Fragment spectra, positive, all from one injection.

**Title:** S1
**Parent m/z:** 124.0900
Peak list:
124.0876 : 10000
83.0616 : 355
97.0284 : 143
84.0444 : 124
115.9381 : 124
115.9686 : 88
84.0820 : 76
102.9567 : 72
By mass alone: 83.0616 C4H7N2+. Formula: undetermined. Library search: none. RT 7.1 min.

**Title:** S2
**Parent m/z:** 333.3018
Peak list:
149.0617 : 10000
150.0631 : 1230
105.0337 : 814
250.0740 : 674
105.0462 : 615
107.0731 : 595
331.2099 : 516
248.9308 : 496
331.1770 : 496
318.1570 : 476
Ion formula probably C19H41O4+. This scan alone may not settle the call. Some main peaks are unassigned, so the spectrum may be mixed. RT 6.6 min.

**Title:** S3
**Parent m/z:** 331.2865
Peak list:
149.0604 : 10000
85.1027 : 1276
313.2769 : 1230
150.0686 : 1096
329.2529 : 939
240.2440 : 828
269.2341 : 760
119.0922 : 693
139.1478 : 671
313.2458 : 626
The ion is C19H39O4+. This scan alone may not settle the call. RT 7.0 min.

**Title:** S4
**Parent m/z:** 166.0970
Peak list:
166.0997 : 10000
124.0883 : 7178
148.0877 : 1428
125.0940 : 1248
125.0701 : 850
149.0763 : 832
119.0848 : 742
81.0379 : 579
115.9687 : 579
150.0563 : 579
Ranked ion formulas (unconfirmed): C8H12N3O+ 0.78. Top candidate: [M+H]+ of C8H11N3O. Under C8H12N3O+: fragments: 148.0877 C8H10N3+, 125.0701 C6H9N2O+. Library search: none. RT 7.7 min.

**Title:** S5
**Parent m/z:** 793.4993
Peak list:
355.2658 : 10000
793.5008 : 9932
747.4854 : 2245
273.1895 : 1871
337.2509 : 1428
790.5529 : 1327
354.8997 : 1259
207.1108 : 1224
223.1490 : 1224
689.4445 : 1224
Ion formula probably C42H75NaO10P+. This ion alone may not settle the call. RT 6.5 min.
Annotated peaks: 793.5008 precursor; 355.2658 C24H35O2+; 223.1490 C17H19+

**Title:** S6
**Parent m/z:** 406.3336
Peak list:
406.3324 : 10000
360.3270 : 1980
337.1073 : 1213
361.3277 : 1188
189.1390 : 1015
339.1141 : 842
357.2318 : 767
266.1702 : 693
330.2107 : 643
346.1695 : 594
Ion formula probably C25H44NO3+. This scan alone may not settle the call. RT 7.6 min.

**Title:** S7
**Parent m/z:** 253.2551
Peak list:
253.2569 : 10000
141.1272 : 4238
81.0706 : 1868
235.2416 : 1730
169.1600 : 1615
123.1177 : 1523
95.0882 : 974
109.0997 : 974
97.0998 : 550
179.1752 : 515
By mass alone: 169.1600 C11H21O+, 123.1177 C9H15+, 81.0706 C6H9+. Formula: undetermined. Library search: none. RT 6.5 min.

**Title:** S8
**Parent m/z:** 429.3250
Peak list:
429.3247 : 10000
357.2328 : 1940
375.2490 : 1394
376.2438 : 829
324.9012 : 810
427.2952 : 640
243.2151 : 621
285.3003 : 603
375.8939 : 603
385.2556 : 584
Formula: undetermined. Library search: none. RT 6.4 min.

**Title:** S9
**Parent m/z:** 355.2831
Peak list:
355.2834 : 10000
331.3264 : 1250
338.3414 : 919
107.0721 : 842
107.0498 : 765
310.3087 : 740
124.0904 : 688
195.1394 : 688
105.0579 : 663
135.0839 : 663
Ion formula probably C21H39O4+. This scan alone may not settle the call. RT 6.5 min.

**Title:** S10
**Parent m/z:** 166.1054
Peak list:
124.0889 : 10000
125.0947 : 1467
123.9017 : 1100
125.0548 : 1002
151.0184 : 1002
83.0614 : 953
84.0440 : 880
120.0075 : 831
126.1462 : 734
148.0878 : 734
By mass alone: 83.0614 C4H7N2+. Formula: undetermined. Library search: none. RT 7.3 min.

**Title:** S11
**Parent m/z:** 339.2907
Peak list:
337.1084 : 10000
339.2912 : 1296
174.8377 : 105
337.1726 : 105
Ion formula probably C21H39O3+. This scan alone may not settle the call. Some main peaks are unassigned, so the spectrum may be mixed. RT 7.4 min.

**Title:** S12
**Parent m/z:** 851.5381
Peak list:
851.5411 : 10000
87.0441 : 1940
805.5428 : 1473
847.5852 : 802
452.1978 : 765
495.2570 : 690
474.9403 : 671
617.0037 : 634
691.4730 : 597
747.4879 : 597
By mass alone: 87.0441 C4H7O2+. Formula: undetermined. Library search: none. RT 6.7 min.

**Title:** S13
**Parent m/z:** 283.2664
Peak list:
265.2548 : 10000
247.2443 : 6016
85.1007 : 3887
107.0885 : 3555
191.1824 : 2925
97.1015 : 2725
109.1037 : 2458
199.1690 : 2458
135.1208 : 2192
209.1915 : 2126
Neutral losses: H2O to 265.2548, 2 H2O to 247.2443. Formula: undetermined. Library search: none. RT 7.6 min.

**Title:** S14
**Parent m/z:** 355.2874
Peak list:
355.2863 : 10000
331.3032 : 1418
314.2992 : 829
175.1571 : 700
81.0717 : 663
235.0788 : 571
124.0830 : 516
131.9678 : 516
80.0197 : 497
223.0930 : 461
Ion formula probably C21H39O4+. This scan alone may not settle the call. RT 6.6 min.

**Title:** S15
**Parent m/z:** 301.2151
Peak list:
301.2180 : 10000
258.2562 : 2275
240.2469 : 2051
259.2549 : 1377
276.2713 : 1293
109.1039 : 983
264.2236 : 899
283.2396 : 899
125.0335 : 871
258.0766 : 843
Ion formula probably C20H29O2+. This scan alone may not settle the call. RT 7.5 min.

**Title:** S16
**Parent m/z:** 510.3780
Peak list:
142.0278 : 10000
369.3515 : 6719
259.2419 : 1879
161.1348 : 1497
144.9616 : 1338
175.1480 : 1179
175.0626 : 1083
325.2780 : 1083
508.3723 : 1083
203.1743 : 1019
Formula: undetermined. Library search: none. RT 6.9 min.

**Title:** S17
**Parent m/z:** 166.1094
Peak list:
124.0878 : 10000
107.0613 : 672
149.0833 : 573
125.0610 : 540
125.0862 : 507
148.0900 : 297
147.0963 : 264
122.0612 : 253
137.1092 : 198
Formula: undetermined. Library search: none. RT 7.8 min.

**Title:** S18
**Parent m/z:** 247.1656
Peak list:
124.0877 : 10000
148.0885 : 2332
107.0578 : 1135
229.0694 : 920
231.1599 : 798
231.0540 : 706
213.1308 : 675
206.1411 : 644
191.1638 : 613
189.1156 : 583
The ion is C12H19N6+. This scan alone may not settle the call. RT 7.8 min.
Annotated peaks: 206.1411 C10H16N5+; 124.0877 C6H10N3+

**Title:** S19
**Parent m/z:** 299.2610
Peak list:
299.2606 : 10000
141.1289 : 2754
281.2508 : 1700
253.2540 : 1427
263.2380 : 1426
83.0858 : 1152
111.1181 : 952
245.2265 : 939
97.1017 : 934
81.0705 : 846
Likely formula C18H34O3 ([M+H]+, ion C18H35O3+). Likely class: Fatty Acyls. RT 6.5 min.
Candidates for C18H34O3 [M+H]+, with the chance of each: 10-Oxooctadecanoic acid, CCCCCCCCC(=O)CCCCCCCCC(=O)O, p=0.26; FA 18:1+1O, CCCCCCCCC1OC1CCCCCCCC(=O)O, p=0.05; something else, p=0.69
Annotated peaks: 299.2606 precursor; 263.2380 C18H31O+; 253.2540 C17H33O+; 245.2265 C18H29+; 111.1181 C8H15+; 97.1017 C7H13+; 83.0858 C6H11+; 81.0705 C6H9+

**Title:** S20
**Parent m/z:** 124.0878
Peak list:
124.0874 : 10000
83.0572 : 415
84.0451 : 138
Ion formula probably C6H10N3+. This scan alone may not settle the call. RT 7.0 min.

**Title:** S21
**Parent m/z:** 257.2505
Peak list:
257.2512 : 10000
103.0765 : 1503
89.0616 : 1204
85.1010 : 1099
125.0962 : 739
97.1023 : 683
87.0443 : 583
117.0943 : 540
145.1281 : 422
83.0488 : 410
By mass alone: 103.0765 C5H11O2+, 97.1023 C7H13+. Formula: undetermined. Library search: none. RT 7.5 min.

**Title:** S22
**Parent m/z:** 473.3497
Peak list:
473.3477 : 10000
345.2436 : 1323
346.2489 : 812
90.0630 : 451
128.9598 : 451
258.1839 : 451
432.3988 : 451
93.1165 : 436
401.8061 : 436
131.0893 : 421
Formula: undetermined. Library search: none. RT 6.4 min.

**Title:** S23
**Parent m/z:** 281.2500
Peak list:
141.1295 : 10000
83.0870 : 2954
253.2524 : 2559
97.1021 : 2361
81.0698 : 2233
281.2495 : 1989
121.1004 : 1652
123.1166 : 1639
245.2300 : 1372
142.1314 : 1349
The ion is C18H33O2+. RT 6.5 min.

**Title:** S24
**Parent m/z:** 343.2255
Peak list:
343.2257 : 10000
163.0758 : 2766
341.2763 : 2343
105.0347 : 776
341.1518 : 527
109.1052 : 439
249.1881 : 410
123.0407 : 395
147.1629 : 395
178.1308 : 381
Ion formula probably C20H32NaO3+. This scan alone may not settle the call. RT 6.5 min.

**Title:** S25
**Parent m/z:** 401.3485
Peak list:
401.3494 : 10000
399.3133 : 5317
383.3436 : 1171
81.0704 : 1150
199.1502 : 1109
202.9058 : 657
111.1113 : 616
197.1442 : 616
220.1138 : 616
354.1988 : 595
By mass alone: 81.0704 C6H9+. Formula: undetermined. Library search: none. RT 8.0 min.

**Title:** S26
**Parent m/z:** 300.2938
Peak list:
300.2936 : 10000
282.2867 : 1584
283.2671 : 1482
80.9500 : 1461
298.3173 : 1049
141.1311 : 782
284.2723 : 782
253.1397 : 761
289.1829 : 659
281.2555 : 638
Neutral losses: NH3 to 283.2671. Formula: undetermined. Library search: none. RT 6.6 min.

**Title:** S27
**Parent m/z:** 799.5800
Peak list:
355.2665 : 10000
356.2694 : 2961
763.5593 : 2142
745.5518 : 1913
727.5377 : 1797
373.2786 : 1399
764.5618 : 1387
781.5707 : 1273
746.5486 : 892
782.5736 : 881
Neutral losses: H2O to 781.5707, 2 H2O to 763.5593, 3 H2O to 745.5518. Formula: undetermined. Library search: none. RT 6.6 min.

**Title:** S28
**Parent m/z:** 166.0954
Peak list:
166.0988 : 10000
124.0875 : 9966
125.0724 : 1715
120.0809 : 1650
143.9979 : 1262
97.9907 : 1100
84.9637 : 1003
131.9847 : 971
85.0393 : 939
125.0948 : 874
By mass alone: 85.0393 C3H5N2O+. Formula: undetermined. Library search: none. RT 6.5 min.

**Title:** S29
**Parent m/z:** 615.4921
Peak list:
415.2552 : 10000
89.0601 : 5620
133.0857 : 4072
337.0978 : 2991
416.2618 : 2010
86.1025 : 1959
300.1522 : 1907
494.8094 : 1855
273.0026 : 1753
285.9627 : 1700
By mass alone: 89.0601 C4H9O2+. Formula: undetermined. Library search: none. RT 6.7 min.

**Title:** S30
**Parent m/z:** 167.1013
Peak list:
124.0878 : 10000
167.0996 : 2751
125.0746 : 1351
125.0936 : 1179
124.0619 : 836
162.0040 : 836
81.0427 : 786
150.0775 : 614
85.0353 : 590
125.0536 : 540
Likely formula C8H11N3O ([M+H]+, ion C8H12N3O+). What was isolated is the M+1 isotope of that ion. RT 7.2 min.

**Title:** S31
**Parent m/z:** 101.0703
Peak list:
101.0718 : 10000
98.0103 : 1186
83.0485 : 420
Ion formula probably C4H9N2O+. This scan alone may not settle the call. RT 7.7 min.

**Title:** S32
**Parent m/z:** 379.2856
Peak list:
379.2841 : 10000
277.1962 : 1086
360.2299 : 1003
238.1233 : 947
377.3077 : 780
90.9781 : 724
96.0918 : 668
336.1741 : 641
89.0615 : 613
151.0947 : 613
Ion formula probably C23H39O4+. This scan alone may not settle the call. RT 7.2 min.

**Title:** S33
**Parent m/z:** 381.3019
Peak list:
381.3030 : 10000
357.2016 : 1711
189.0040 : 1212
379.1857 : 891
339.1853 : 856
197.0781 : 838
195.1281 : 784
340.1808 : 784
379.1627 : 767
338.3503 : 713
Ion formula probably C23H41O4+. This scan alone may not settle the call. RT 7.7 min.

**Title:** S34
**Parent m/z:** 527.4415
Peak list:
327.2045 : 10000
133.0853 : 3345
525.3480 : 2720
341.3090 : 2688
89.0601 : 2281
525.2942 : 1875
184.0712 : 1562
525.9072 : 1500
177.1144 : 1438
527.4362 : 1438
By mass alone: 89.0601 C4H9O2+. Formula: undetermined. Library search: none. RT 6.7 min.

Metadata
Species: Homo sapiens
MS platform: impact
Study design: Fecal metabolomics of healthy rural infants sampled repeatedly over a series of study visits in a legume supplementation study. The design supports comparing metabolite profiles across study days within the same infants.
Time: day 18
Method: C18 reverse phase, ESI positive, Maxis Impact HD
Clinical group: healthy
Material: feces
Extract: ethanol-water (9:1)
Dataset: Malawi Legume Study
Accession: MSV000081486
